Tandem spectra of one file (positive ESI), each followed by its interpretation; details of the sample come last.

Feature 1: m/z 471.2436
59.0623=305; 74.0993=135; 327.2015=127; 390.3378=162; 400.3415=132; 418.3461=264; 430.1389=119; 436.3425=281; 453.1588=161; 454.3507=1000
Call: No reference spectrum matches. Formula: undetermined. Retention time: 57 s.

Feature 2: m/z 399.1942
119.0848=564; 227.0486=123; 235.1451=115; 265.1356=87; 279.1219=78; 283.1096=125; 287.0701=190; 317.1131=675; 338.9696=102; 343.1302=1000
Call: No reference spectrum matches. Formula: undetermined. Precursor loses C4H8 to 343.1302. Low-mass fragments fit 119.0848 C9H11+. Retention time: 61 s.

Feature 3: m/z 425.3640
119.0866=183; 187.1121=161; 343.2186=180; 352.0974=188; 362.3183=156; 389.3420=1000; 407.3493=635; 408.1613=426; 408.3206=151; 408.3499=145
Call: Best ion formula, uncertain: C26H49O4+. Retention time: 62 s.
Annotated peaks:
m/z 187.1121 C13H15O+
m/z 362.3183 C24H42O2+•
m/z 389.3420 C26H45O2+ (2 H2O lost)
m/z 407.3493 C26H47O3+ (H2O lost)

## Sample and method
Run type: pooled QC
Dataset: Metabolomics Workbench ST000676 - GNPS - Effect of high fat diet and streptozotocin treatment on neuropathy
